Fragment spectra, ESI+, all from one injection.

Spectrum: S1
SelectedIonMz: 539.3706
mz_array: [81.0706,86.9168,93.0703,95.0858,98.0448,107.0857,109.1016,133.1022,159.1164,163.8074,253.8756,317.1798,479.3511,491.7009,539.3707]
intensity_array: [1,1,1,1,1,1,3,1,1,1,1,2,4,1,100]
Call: Tentative composition C32H52NaO5+. Collision energy 27.5.
Possible structures for C32H52O5 [M+Na]+ (probability): CC(=O)OC1CC2(C)C(=CCC3C4(C)CCC(O)C(C)(C)C4CCC32C)C2CC(C)(C)CC(O)C12CO 0.05; COC12CCC3(C)C(C(C)CC(O)C=C(C)C)CCC3(C)C1C(OC(C)=O)C=C1C2CCC(O)C1(C)C 0.04; CC(=O)OC1C=C2C(CCCC3(C)C(C(C)CC(O)C=C(C)C)CCC3(C)C1C=O)CCC(O)C2(C)C 0.03; not listed 0.88
Peak formulas, by exact mass: m/z 81.0706 C6H9+; m/z 93.0703 C7H9+; m/z 95.0858 C7H11+; m/z 107.0857 C8H11+; m/z 109.1016 C8H13+; m/z 133.1022 C10H13+; m/z 159.1164 C12H15+; m/z 479.3511 C30H48NaO3+ loss of C2H4O2; m/z 539.3707 precursor

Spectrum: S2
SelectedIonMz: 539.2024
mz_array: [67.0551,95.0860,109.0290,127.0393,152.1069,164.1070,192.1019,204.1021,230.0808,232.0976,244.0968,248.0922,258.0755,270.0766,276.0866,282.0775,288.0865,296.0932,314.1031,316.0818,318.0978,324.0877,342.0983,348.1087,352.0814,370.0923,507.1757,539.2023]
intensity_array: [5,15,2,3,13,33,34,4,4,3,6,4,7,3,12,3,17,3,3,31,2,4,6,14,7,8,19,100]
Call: Ranked ion formulas (unconfirmed): C28H31N2O9+ (93% of fragment height). Top candidate: [M+H]+ of C28H30N2O9. Assuming C28H31N2O9+: fragment formulas: 507.1757 C27H27N2O8+, 370.0923 C19H16NO7+, 352.0814 C19H14NO6+, 348.1087 C17H18NO7+, 342.0983 C18H16NO6+, 324.0877 C18H14NO5+, 318.0978 C16H16NO6+, 316.0818 C16H14NO6+, 314.1031 C17H16NO5+, 296.0932 C17H14NO4+, 288.0865 C15H14NO5+, 282.0775 C16H12NO4+, 276.0866 C14H14NO5+, 270.0766 C15H12NO4+, 248.0922 C13H14NO4+, 244.0968 C14H14NO3+, 232.0976 C13H14NO3+, 230.0808 C13H12NO3+, 204.1021 C12H14NO2+, 192.1019 C11H14NO2+, 164.1070 C10H14NO+, 152.1069 C9H14NO+, 127.0393 C6H7O3+, 109.0290 C6H5O2+, 95.0860 C7H11+, 67.0551 C5H7+. Collision energy 27.5.

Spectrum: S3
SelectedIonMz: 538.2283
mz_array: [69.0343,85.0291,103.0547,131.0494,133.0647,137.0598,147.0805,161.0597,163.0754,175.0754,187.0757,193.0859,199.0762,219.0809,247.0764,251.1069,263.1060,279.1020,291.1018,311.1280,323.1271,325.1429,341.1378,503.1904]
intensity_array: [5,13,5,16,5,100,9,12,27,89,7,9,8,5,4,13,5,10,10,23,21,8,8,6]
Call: Tentatively COc1cc(C2Oc3c(OC)cc(C=CCO)cc3C2COC2OC(CO)C(O)C(O)C2O)ccc1O or a related isomer (C26H32O11, [M+NH4]+). Likely class: 2-arylbenzofuran flavonoids. Collision energy 27.5.
Possible structures for C26H32O11 [M+NH4]+ (probability): Dehydrodiconiferyl alcohol 4-O-beta-D-glucopyranoside, COc1cc(C2Oc3c(OC)cc(C=CCO)cc3C2CO)ccc1OC1OC(CO)C(O)C(O)C1O 0.30; COc1cc(C2Oc3c(OC)cc(C=CCO)cc3C2COC2OC(CO)C(O)C(O)C2O)ccc1O 0.05; COc1cc(C2Oc3c(OC)cc(C=CCOC4OC(CO)C(O)C(O)C4O)cc3C2CO)ccc1O 0.05; not listed 0.60
Peak formulas, by exact mass: m/z 69.0343 C4H5O+; m/z 85.0291 C4H5O2+; m/z 103.0547 C8H7+; m/z 131.0494 C9H7O+; m/z 133.0647 C9H9O+; m/z 137.0598 C8H9O2+; m/z 147.0805 C10H11O+; m/z 161.0597 C10H9O2+; m/z 163.0754 C10H11O2+; m/z 175.0754 C11H11O2+; m/z 187.0757 C12H11O2+; m/z 193.0859 C11H13O3+; m/z 199.0762 C13H11O2+; m/z 219.0809 C16H11O+; m/z 247.0764 C17H11O2+; m/z 251.1069 C17H15O2+; m/z 279.1020 C18H15O3+; m/z 291.1018 C19H15O3+; m/z 311.1280 C19H19O4+; m/z 325.1429 C20H21O4+; m/z 341.1378 C20H21O5+; m/z 503.1904 C26H31O10+ loss of H2O + NH3

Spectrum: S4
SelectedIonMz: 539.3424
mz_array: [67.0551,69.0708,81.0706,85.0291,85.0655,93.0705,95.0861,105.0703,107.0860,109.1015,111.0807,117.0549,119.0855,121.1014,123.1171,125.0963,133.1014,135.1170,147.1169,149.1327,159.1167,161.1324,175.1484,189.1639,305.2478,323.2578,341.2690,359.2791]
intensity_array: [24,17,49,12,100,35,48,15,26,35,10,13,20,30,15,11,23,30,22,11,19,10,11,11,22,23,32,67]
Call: Neutral losses: C6H12O6 to 359.2791. Fragments with one fitting formula: 161.1324 C12H17+, 159.1167 C12H15+, 149.1327 C11H17+, 147.1169 C11H15+, 135.1170 C10H15+, 133.1014 C10H13+, 125.0963 C8H13O+, 123.1171 C9H15+, 121.1014 C9H13+, 119.0855 C9H11+, 117.0549 C5H9O3+, 111.0807 C7H11O+, 109.1015 C8H13+, 107.0860 C8H11+, 105.0703 C8H9+, 95.0861 C7H11+, 93.0705 C7H9+, 85.0655 C5H9O+, 85.0291 C4H5O2+, 81.0706 C6H9+. Collision energy 27.5.

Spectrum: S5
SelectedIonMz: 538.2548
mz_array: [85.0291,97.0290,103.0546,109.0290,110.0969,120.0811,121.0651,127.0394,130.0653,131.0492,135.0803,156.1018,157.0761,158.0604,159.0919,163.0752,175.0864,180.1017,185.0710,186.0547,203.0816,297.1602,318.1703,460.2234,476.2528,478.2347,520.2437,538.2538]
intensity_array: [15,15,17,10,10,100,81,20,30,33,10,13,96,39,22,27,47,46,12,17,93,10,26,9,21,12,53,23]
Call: Tentative composition C29H36N3O7+. Collision energy 27.5.
Peak formulas, by exact mass: m/z 85.0291 C4H5O2+; m/z 97.0290 C5H5O2+; m/z 103.0546 C8H7+; m/z 109.0290 C6H5O2+; m/z 110.0969 C7H12N+; m/z 120.0811 C8H10N+; m/z 121.0651 C8H9O+; m/z 127.0394 C6H7O3+; m/z 130.0653 C9H8N+; m/z 131.0492 C9H7O+; m/z 135.0803 C9H11O+; m/z 156.1018 C8H14NO2+; m/z 157.0761 C10H9N2+; m/z 158.0604 C10H8NO+; m/z 159.0919 C10H11N2+; m/z 163.0752 C10H11O2+; m/z 175.0864 C10H11N2O+; m/z 180.1017 C10H14NO2+; m/z 185.0710 C11H9N2O+; m/z 186.0547 C11H8NO2+; m/z 203.0816 C11H11N2O2+; m/z 297.1602 C18H21N2O2+; m/z 318.1703 C18H24NO4+; m/z 460.2234 C27H30N3O4+ loss of C2H6O3; m/z 478.2347 C27H32N3O5+ loss of C2H4O2; m/z 520.2437 C29H34N3O6+ loss of H2O; m/z 538.2538 precursor

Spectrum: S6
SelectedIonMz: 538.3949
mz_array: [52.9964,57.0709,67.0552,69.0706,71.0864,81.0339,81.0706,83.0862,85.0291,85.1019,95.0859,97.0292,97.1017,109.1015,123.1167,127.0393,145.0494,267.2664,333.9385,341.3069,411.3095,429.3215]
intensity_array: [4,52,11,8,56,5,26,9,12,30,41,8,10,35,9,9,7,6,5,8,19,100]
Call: Likely the lipid MGMG 18:0 (C27H52O9, [M+NH4]+). Collision energy 27.5.
Peak formulas, by exact mass: m/z 57.0709 C4H9+; m/z 67.0552 C5H7+; m/z 69.0706 C5H9+; m/z 71.0864 C5H11+; m/z 81.0339 C5H5O+; m/z 81.0706 C6H9+; m/z 83.0862 C6H11+; m/z 85.0291 C4H5O2+; m/z 85.1019 C6H13+; m/z 95.0859 C7H11+; m/z 97.0292 C5H5O2+; m/z 97.1017 C7H13+; m/z 109.1015 C8H13+; m/z 123.1167 C9H15+; m/z 127.0393 C6H7O3+; m/z 145.0494 C6H9O4+; m/z 429.3215 C24H45O6+

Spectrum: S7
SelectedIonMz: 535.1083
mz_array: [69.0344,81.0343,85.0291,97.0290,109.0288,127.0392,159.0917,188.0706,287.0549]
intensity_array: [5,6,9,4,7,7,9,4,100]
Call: Likely UNII-Y21Y84KXUM, O=C(O)CC(=O)OCC1OC(Oc2c(-c3ccc(O)cc3)oc3cc(O)cc(O)c3c2=O)C(O)C(O)C1O or a close isomer (C24H22O14, [M+H]+). Likely class: Flavonoids. Collision energy 27.5.
Possible structures for C24H22O14 [M+H]+ (probability): UNII-Y21Y84KXUM, O=C(O)CC(=O)OCC1OC(Oc2c(-c3ccc(O)cc3)oc3cc(O)cc(O)c3c2=O)C(O)C(O)C1O 0.74; not listed 0.26
Peak formulas, by exact mass: m/z 69.0344 C4H5O+; m/z 81.0343 C5H5O+; m/z 85.0291 C4H5O2+; m/z 97.0290 C5H5O2+; m/z 109.0288 C6H5O2+; m/z 127.0392 C6H7O3+; m/z 287.0549 C15H11O6+

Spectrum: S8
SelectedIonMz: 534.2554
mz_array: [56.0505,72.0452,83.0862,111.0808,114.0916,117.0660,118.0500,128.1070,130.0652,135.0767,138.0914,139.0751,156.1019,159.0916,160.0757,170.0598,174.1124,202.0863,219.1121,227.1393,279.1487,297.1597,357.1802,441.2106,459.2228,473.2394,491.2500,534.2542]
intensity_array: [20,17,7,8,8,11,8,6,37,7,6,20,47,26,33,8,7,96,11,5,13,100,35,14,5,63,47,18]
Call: Neutral losses: HNCO to 491.2500. Fragments with one fitting formula: 159.0916 C10H11N2+, 156.1019 C8H14NO2+, 138.0914 C8H12NO+, 130.0652 C9H8N+, 128.1070 C7H14NO+, 118.0500 C4H8NO3+, 117.0660 C4H9N2O2+, 114.0916 C6H12NO+, 111.0808 C7H11O+, 83.0862 C6H11+. Possible markers: 159.0916 (tryptophan immonium), 130.0652 (indole methylene). Collision energy 27.5.

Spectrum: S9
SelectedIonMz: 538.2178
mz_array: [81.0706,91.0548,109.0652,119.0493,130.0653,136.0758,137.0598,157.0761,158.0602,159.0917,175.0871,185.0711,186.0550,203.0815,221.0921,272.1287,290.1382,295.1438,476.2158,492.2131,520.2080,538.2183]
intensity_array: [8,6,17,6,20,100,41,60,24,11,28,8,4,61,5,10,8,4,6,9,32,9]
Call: Tentative composition C28H32N3O8+. Collision energy 27.5.
Peak formulas, by exact mass: m/z 81.0706 C6H9+; m/z 91.0548 C7H7+; m/z 109.0652 C7H9O+; m/z 119.0493 C8H7O+; m/z 130.0653 C9H8N+; m/z 136.0758 C8H10NO+; m/z 137.0598 C8H9O2+; m/z 157.0761 C10H9N2+; m/z 158.0602 C10H8NO+; m/z 159.0917 C10H11N2+; m/z 175.0871 C10H11N2O+; m/z 185.0711 C11H9N2O+; m/z 186.0550 C11H8NO2+; m/z 203.0815 C11H11N2O2+; m/z 221.0921 C11H13N2O3+; m/z 272.1287 C16H18NO3+; m/z 290.1382 C16H20NO4+; m/z 295.1438 C18H19N2O2+; m/z 492.2131 C27H30N3O6+ loss of CH2O2; m/z 520.2080 C28H30N3O7+ loss of H2O; m/z 538.2183 precursor

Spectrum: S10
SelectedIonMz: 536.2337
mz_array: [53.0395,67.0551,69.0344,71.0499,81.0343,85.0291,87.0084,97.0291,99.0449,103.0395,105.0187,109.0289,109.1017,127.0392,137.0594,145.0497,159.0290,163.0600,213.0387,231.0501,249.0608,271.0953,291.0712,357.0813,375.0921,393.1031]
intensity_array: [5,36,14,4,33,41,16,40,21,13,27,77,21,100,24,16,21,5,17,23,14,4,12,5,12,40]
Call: Likely formula C23H34O13 ([M+NH4]+, ion C23H38NO13+). Collision energy 27.5.
Peak formulas, by exact mass: m/z 53.0395 C4H5+; m/z 67.0551 C5H7+; m/z 69.0344 C4H5O+; m/z 71.0499 C4H7O+; m/z 81.0343 C5H5O+; m/z 85.0291 C4H5O2+; m/z 87.0084 C3H3O3+; m/z 97.0291 C5H5O2+; m/z 99.0449 C5H7O2+; m/z 103.0395 C4H7O3+; m/z 105.0187 C3H5O4+; m/z 109.0289 C6H5O2+; m/z 109.1017 C8H13+; m/z 127.0392 C6H7O3+; m/z 137.0594 C8H9O2+; m/z 145.0497 C6H9O4+; m/z 159.0290 C6H7O5+; m/z 163.0600 C6H11O5+; m/z 231.0501 C9H11O7+; m/z 249.0608 C9H13O8+; m/z 291.0712 C11H15O9+; m/z 375.0921 C15H19O11+; m/z 393.1031 C15H21O12+

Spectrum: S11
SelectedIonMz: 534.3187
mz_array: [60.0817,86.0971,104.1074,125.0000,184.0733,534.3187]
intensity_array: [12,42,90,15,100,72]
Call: Likely the lipid PC 18:2 (C26H48NO8P, [M+H]+). Collision energy 27.5.
Peak formulas, by exact mass: m/z 60.0817 C3H10N+; m/z 86.0971 C5H12N+; m/z 104.1074 C5H14NO+; m/z 125.0000 C2H6O4P+; m/z 184.0733 C5H15NO4P+; m/z 534.3187 precursor

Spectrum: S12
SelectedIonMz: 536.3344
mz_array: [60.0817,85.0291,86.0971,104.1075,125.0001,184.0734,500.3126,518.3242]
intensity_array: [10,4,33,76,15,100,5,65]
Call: A weak lead: LPC 18:2;O, C26H50NO8P, [M+H]+. Collision energy 27.5.
Peak formulas, by exact mass: m/z 60.0817 C3H10N+; m/z 85.0291 C4H5O2+; m/z 86.0971 C5H12N+; m/z 104.1075 C5H14NO+; m/z 125.0001 C2H6O4P+; m/z 184.0734 C5H15NO4P+; m/z 500.3126 C26H47NO6P+ loss of 2 H2O; m/z 518.3242 C26H49NO7P+ loss of H2O

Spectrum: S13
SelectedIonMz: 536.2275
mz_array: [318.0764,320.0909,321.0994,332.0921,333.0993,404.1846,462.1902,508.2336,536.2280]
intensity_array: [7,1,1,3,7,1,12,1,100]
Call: Ranked ion formulas (unconfirmed): C30H34NO8+ (92% of fragment height). Assuming C30H34NO8+: fragment formulas: 508.2336 C29H34NO7+, 462.1902 C27H28NO6+, 332.0921 C20H14NO4+, 318.0764 C19H12NO4+. Collision energy 27.5.

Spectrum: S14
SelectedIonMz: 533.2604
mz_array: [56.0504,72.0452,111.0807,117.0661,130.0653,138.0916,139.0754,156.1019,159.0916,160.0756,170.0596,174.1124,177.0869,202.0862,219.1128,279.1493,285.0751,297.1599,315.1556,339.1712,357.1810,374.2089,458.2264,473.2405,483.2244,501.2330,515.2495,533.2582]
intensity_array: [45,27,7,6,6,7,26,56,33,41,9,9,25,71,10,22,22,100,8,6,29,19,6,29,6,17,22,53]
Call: Ranked ion formulas (unconfirmed): C26H37N4O8+ (85% of fragment height). Neutral losses: H2O to 515.2495, C2H4O2 to 473.2405. Fragments with one fitting formula: 174.1124 C8H16NO3+, 159.0916 C10H11N2+, 156.1019 C8H14NO2+, 138.0916 C8H12NO+, 130.0653 C9H8N+, 117.0661 C4H9N2O2+, 111.0807 C7H11O+. Possible markers: 159.0916 (tryptophan immonium). Collision energy 27.5.

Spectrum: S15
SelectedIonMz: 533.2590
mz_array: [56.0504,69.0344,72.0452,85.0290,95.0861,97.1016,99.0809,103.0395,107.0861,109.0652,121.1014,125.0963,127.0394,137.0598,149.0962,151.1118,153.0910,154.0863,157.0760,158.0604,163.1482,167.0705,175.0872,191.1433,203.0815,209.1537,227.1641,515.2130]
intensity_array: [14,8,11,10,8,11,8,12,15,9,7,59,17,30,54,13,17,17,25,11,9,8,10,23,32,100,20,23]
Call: Likely formula C25H40O12 ([M+H]+, ion C25H41O12+). Collision energy 27.5.
Peak formulas, by exact mass: m/z 69.0344 C4H5O+; m/z 85.0290 C4H5O2+; m/z 95.0861 C7H11+; m/z 97.1016 C7H13+; m/z 99.0809 C6H11O+; m/z 103.0395 C4H7O3+; m/z 107.0861 C8H11+; m/z 109.0652 C7H9O+; m/z 121.1014 C9H13+; m/z 125.0963 C8H13O+; m/z 127.0394 C6H7O3+; m/z 137.0598 C8H9O2+; m/z 149.0962 C10H13O+; m/z 151.1118 C10H15O+; m/z 153.0910 C9H13O2+; m/z 163.1482 C12H19+; m/z 167.0705 C9H11O3+; m/z 191.1433 C13H19O+; m/z 209.1537 C13H21O2+; m/z 227.1641 C13H23O3+

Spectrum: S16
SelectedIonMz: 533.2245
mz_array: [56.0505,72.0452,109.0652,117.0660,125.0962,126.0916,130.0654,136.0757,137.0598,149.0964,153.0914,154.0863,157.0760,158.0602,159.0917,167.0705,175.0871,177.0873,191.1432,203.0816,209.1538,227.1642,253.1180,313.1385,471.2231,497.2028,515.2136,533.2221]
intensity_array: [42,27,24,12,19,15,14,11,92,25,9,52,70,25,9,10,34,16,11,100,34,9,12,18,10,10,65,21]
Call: Ranked ion formulas (unconfirmed): C25H33N4O9+ (86% of fragment height). Top candidate: [M+H]+ of C25H32N4O9. Assuming C25H33N4O9+: peaks explained: 515.2136 C25H31N4O8+, 497.2028 C25H29N4O7+, 471.2231 C24H31N4O6+, 253.1180 C12H17N2O4+, 227.1642 C13H23O3+, 209.1538 C13H21O2+, 203.0816 C11H11N2O2+, 191.1432 C13H19O+, 177.0873 C6H13N2O4+, 175.0871 C10H11N2O+, 167.0705 C9H11O3+, 159.0917 C10H11N2+, 158.0602 C10H8NO+, 157.0760 C10H9N2+, 154.0863 C8H12NO2+, 153.0914 C9H13O2+, 149.0964 C10H13O+, 137.0598 C8H9O2+, 136.0757 C8H10NO+, 130.0654 C9H8N+, 126.0916 C7H12NO+, 125.0962 C8H13O+, 117.0660 C4H9N2O2+, 109.0652 C7H9O+, 72.0452 C3H6NO+, 56.0505 C3H6N+. Collision energy 27.5.

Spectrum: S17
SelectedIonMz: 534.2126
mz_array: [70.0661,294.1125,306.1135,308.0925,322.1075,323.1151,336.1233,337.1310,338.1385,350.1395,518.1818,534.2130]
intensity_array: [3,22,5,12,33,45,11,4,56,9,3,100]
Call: Likely formula C30H32NO8 ([M]+, ion C30H32NO8+). Collision energy 27.5.
Peak formulas, by exact mass: m/z 70.0661 C4H8N+; m/z 294.1125 C18H16NO3+; m/z 306.1135 C19H16NO3+; m/z 308.0925 C18H14NO4+; m/z 322.1075 C19H16NO4+; m/z 323.1151 C19H17NO4+•; m/z 336.1233 C20H18NO4+; m/z 338.1385 C20H20NO4+; m/z 350.1395 C21H20NO4+; m/z 518.1818 C29H28NO8+ loss of CH4; m/z 534.2130 precursor

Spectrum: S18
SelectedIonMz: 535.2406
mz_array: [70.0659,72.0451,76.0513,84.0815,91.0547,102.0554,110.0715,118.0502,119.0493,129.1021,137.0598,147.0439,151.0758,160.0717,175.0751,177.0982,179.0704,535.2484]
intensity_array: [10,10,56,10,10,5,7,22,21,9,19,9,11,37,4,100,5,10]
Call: Fragments with one fitting formula: 151.0758 C9H11O2+, 129.1021 C6H13N2O+, 118.0502 C4H8NO3+, 110.0715 C5H8N3+, 102.0554 C4H8NO2+, 91.0547 C7H7+, 84.0815 C5H10N+, 72.0451 C3H6NO+. Collision energy 27.5.

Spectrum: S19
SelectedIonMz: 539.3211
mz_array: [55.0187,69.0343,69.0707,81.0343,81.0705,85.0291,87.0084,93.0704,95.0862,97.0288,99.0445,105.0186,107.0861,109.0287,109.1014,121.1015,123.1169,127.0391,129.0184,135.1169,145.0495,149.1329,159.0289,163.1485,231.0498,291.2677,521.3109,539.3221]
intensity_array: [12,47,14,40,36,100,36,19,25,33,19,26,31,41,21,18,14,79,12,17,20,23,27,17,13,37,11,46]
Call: Likely formula C29H46O9 ([M+H]+, ion C29H47O9+). Collision energy 27.5.
Peak formulas, by exact mass: m/z 55.0187 C3H3O+; m/z 69.0343 C4H5O+; m/z 69.0707 C5H9+; m/z 81.0343 C5H5O+; m/z 81.0705 C6H9+; m/z 85.0291 C4H5O2+; m/z 87.0084 C3H3O3+; m/z 93.0704 C7H9+; m/z 95.0862 C7H11+; m/z 97.0288 C5H5O2+; m/z 99.0445 C5H7O2+; m/z 105.0186 C3H5O4+; m/z 107.0861 C8H11+; m/z 109.0287 C6H5O2+; m/z 109.1014 C8H13+; m/z 121.1015 C9H13+; m/z 123.1169 C9H15+; m/z 127.0391 C6H7O3+; m/z 129.0184 C5H5O4+; m/z 135.1169 C10H15+; m/z 145.0495 C6H9O4+; m/z 149.1329 C11H17+; m/z 159.0289 C6H7O5+; m/z 163.1485 C12H19+; m/z 231.0498 C9H11O7+; m/z 291.2677 C20H35O+; m/z 521.3109 C29H45O8+ loss of H2O; m/z 539.3221 precursor

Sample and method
Species named by the depositors: Astragalus membranaceus
Acquired on: Q Exactive
Title: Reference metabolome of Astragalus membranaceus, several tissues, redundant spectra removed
